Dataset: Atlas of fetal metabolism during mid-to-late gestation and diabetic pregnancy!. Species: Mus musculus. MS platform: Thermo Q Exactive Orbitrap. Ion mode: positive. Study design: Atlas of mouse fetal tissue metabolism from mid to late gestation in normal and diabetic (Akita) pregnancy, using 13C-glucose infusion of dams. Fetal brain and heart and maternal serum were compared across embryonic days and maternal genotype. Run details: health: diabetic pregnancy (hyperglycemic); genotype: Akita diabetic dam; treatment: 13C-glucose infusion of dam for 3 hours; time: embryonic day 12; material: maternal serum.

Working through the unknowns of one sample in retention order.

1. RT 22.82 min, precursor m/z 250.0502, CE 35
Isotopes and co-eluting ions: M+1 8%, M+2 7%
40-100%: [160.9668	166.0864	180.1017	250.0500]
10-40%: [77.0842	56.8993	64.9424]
The ion is C7H17KNO4S+. This ion alone may not settle the call.

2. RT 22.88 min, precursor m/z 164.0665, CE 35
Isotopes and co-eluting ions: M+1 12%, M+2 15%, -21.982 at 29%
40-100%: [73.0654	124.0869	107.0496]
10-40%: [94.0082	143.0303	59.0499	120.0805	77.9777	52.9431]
No annotation.

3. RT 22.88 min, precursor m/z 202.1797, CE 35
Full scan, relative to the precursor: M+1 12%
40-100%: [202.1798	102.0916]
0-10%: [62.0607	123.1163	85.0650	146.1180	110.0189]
Likely 4-Hydroxy-1-(2-hydroxyethyl)-2,2,6,6-tetramethylpiperidine, CC1(C)CC(O)CC(C)(C)N1CCO (C11H23NO2, [M+H]+). Estimated probability 0.78.
Possible structures for C11H23NO2 [M+H]+ (probability): 0.78 4-Hydroxy-1-(2-hydroxyethyl)-2,2,6,6-tetramethylpiperidine, CC1(C)CC(O)CC(C)(C)N1CCO; 0.04 1-(2-hydroxyethyl)-2,2,5,6-tetramethylpiperidin-4-ol, CC1C(O)CC(C)(C)N(CCO)C1C; 0.04 1-(2-hydroxyethyl)-2,2,5,5-tetramethylpiperidin-4-ol, CC1(C)CN(CCO)C(C)(C)CC1O; 0.14 none of these
Fragment ions: 62.0607: C2H8NO+ loss of C9H16O; 85.0650: C5H9O+ loss of C6H15NO; 102.0916: C5H12NO+ loss of C6H12O; 123.1163: C9H15+ loss of C2H9NO2; 202.1798: C11H24NO2+ (precursor)
